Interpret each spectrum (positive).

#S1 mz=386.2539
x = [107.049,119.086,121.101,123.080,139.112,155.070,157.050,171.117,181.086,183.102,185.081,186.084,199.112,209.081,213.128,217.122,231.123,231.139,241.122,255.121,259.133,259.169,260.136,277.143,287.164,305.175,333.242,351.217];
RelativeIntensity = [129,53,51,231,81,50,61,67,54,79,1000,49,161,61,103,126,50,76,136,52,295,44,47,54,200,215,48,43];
label = ["C7H7O+","C9H11+","C9H13+","C8H11O+","C9H15O+","C8H11O3+","C7H9O4+","C13H15+","C10H13O3+","C10H15O3+","C9H13O4+","","C14H15O+","C11H13O4+","","","C11H19O5+","","","","","C17H23O2+","","","C18H23O3+","C18H25O4+","","C20H31O5+"]
-> Likely formula C20H32O6 ([M+NH4]+, ion C20H36NO6+). Retention 6.8 min.

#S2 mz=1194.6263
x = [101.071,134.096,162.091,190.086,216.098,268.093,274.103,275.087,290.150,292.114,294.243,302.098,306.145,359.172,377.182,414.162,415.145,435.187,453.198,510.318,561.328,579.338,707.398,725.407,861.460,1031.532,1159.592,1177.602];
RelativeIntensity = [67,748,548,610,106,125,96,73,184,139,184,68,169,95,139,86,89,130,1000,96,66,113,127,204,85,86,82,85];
label = ["","C9H12N+","C10H12NO+","C11H12NO2+","","C13H16O6+•","","","C17H22O4+•","","C18H32NO2+","C23H12N+","C17H22O5+•","C17H27O8+","C17H29O9+","C15H28NO12+","C15H27O13+","C19H31O11+","C19H33O12+","","","","C38H59O12+","C38H61O13+","","C47H83O24+","C57H91O24+","C57H93O25+"]
-> Tentative composition C57H96NO25+. Retention 6.7 min.

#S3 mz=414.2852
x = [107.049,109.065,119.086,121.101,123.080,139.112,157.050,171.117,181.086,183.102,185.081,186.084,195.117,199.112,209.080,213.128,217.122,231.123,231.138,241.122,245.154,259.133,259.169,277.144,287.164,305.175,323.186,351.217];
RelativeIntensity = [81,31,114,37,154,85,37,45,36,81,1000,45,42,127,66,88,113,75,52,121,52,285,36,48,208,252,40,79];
label = ["C7H7O+","","C9H11+","","C8H11O+","C9H15O+","","C13H15+","","C10H15O3+","C9H13O4+","","C15H15+","C14H15O+","C11H13O4+","C15H17O+","C14H17O2+","C11H19O5+","","","","","","","","","","C20H31O5+"]
-> Tentative composition C22H40NO6+. Retention 6.8 min.

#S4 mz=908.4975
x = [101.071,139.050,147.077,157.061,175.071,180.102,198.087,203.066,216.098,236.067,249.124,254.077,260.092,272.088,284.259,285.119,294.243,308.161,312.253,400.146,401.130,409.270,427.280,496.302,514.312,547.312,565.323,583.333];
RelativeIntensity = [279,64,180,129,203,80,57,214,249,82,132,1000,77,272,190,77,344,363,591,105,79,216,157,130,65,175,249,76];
label = ["","","","","","C10H14NO2+","","","","C6H16NNaO5P+","C9H23NaO4P+","C6H18NNaO6P+","C14H14NO4+","","C17H34NO2+","C10H21O9+","C18H32NO2+","","C18H34NO3+","","","","","","","C27H47O11+","",""]
-> Tentative composition C42H81NNaO14P2+. This ion alone may not settle the call. Retention 6.7 min.

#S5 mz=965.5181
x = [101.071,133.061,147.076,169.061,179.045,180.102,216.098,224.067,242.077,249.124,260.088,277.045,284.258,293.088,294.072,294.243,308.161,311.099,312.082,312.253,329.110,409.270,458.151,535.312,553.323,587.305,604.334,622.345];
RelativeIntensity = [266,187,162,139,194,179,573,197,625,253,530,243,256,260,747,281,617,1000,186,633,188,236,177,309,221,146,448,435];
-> Fragments with one fitting formula: 169.061 C7H9N2O3+, 147.076 C5H11N2O3+, 101.071 C4H9N2O+. Formula: undetermined. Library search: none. Retention 6.6 min.

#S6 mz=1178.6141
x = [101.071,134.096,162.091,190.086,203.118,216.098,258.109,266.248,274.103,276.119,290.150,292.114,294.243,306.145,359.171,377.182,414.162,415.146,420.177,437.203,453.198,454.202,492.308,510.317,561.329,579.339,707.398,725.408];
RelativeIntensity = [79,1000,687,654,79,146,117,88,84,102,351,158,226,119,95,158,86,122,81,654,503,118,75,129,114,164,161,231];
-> Fragments with one fitting formula: 134.096 C9H12N+, 101.071 C4H9N2O+. Formula: undetermined. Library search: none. Retention 6.7 min.

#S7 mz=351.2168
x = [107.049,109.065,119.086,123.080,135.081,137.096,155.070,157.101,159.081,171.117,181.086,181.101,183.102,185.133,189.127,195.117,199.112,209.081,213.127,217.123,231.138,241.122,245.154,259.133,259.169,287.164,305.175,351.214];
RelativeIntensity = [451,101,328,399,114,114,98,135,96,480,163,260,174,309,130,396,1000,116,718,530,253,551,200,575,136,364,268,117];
label = ["C7H7O+","C7H9O+","C9H11+","C8H11O+","C9H11O+","C9H13O+","C8H11O3+","C12H13+","C11H11O+","C13H15+","C10H13O3+","C14H13+","C10H15O3+","C14H17+","C13H17O+","","","C11H13O4+","","C14H17O2+","C15H19O2+","","C16H21O2+","","C17H23O2+","C18H23O3+","C18H25O4+","C20H31O5+ (precursor)"]
-> Tentative composition C20H31O5+. Retention 6.8 min.

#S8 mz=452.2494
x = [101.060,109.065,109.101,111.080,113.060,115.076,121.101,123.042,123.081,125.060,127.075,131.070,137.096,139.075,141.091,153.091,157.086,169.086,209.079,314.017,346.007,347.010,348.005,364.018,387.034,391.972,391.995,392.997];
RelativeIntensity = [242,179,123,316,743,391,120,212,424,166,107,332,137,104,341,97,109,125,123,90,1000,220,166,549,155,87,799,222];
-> Fragments with one fitting formula: 123.081 C8H11O+, 121.101 C9H13+, 115.076 C6H11O2+, 113.060 C6H9O2+, 111.080 C7H11O+, 109.101 C8H13+, 101.060 C5H9O2+. Formula: undetermined. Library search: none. Retention 7.0 min.

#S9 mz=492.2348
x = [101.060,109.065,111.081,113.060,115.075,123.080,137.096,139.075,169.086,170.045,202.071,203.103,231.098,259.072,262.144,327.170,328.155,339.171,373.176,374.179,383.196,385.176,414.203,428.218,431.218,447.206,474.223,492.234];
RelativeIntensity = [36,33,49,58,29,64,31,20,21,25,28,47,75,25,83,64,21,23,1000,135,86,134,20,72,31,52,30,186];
label = ["","","C7H11O+","C6H9O2+","","C8H11O+","","","","","","C8H15N2O4+","C9H15N2O5+","","C15H20NO3+","C19H23N2O3+","","","C20H25N2O5+","","C22H27N2O4+","C21H25N2O5+","","C23H30N3O5+","","","","C24H34N3O8+ (precursor)"]
-> Likely formula C24H33N3O8 ([M+H]+, ion C24H34N3O8+). Retention 6.8 min.

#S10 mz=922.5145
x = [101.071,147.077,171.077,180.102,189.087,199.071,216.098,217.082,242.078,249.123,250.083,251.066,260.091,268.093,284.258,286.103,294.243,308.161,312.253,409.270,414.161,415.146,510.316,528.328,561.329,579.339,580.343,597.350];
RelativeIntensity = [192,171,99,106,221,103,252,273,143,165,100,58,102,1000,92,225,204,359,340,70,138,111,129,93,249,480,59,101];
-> Fragments with one fitting formula: 147.077 C5H11N2O3+, 101.071 C4H9N2O+. Formula: undetermined. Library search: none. Retention 6.8 min.

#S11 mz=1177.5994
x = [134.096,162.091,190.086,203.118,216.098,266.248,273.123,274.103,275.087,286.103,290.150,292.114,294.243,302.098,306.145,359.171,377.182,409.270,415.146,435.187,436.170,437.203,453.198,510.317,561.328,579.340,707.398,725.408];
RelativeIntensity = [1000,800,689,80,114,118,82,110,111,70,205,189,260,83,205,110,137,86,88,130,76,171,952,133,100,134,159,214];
label = ["C9H12N+","C10H12NO+","C11H12NO2+","C12H15N2O+","C8H14N3O4+","C17H32NO+","C15H17N2O3+","","","C11H16N3O6+","C15H20N3O3+","","C18H32NO2+","","","","","","","","","","","","","","",""]
-> [M+H]+ of C54H84N10O19; a weak lead is Lipopeptin A, CCC(C)CCCCCCCCCCC(=O)NC1C(=O)NC(CC(=O)O)C(=O)NC(CO)C(=O)NC(CO)C(=O)N(C)C(CC(N)=O)C(=O)N(C)C(Cc2ccccc2)C(=O)NC(C(O)CC(N)=O)C(=O)NC(CCC(=O)O)C(=O)OC1C or something close to it. Retention 6.7 min.
Ranked candidates for C54H84N10O19 [M+H]+: Lipopeptin A, CCC(C)CCCCCCCCCCC(=O)NC1C(=O)NC(CC(=O)O)C(=O)NC(CO)C(=O)NC(CO)C(=O)N(C)C(CC(N)=O)C(=O)N(C)C(Cc2ccccc2)C(=O)NC(C(O)CC(N)=O)C(=O)NC(CCC(=O)O)C(=O)OC1C, p=16%; not listed, p=84%

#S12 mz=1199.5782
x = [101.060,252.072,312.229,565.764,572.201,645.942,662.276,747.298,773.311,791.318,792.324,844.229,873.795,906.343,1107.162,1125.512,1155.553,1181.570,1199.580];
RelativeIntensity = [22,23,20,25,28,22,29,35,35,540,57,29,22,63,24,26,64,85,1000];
label = ["C5H9O2+","","","","","","","","","","","C33H39N7NaO18+","","","","C50H74N10NaO18+","","C54H82N10NaO18+","C54H84N10NaO19+ (precursor)"]
-> [M+Na]+ of C54H84N10O19; a weak lead is Lipopeptin A, CCC(C)CCCCCCCCCCC(=O)NC1C(=O)NC(CC(=O)O)C(=O)NC(CO)C(=O)NC(CO)C(=O)N(C)C(CC(N)=O)C(=O)N(C)C(Cc2ccccc2)C(=O)NC(C(O)CC(N)=O)C(=O)NC(CCC(=O)O)C(=O)OC1C or something close to it. Likely class: Peptidomimetics. This ion alone may not settle the call. Retention 6.7 min.

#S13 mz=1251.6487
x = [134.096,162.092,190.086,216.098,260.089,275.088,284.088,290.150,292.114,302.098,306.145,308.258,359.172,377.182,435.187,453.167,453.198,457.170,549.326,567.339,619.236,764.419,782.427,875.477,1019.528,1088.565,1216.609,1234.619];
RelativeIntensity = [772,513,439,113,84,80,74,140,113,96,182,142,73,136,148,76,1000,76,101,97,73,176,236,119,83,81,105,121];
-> Neutral losses: NH3 to 1234.619, H2O + NH3 to 1216.609. Fragments with one fitting formula: 134.096 C9H12N+. Formula: undetermined. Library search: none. Retention 6.8 min.

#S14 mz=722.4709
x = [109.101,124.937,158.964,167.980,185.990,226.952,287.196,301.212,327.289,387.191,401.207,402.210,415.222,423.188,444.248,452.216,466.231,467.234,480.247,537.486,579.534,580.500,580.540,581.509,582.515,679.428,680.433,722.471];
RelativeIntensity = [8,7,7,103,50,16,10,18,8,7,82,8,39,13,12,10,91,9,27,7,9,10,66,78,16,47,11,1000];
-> Fragments with one fitting formula: 109.101 C8H13+. Formula: undetermined. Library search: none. Retention 10.8 min.

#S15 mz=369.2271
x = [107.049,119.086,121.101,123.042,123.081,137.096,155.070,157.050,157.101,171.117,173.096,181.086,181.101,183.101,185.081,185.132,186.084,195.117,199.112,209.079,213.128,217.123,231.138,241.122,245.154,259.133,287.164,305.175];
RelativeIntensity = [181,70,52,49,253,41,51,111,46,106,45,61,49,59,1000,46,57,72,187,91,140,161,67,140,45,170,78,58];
label = ["C7H7O+","C9H11+","C9H13+","","C8H11O+","C9H13O+","C8H11O3+","C7H9O4+","C12H13+","C13H15+","C12H13O+","C10H13O3+","C14H13+","C10H15O3+","C9H13O4+","C14H17+","","C15H15+","C14H15O+","","","","","","","","C18H23O3+","C18H25O4+"]
-> Tentative composition C20H33O6+. This ion alone may not settle the call. Retention 6.9 min.

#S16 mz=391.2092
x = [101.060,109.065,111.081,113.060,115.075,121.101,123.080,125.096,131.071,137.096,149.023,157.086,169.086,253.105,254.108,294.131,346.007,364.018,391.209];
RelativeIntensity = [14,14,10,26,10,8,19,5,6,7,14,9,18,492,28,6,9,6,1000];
label = ["","","","C6H9O2+","","","","","","","","","","C11H18NaO5+","","","","","C20H32NaO6+ (precursor)"]
-> Tentative composition C20H32NaO6+. Retention 6.8 min.

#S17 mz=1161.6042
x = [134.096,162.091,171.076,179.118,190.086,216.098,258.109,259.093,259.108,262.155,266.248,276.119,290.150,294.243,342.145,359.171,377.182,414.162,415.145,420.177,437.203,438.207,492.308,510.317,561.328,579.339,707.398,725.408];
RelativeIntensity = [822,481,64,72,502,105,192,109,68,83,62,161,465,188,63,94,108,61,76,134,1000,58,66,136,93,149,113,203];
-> Fragments with one fitting formula: 171.076 C7H11N2O3+, 134.096 C9H12N+. Formula: undetermined. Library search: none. Retention 6.8 min.

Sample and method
Organism or sample type: Streptomyces sp.
Instrument: Q Exactive
Run details: material: culture extract; extract: methanol; medium: ISP-2 agar; method: C18 reversed phase, positive mode DDA, Q Exactive; time: 14 days
Dataset: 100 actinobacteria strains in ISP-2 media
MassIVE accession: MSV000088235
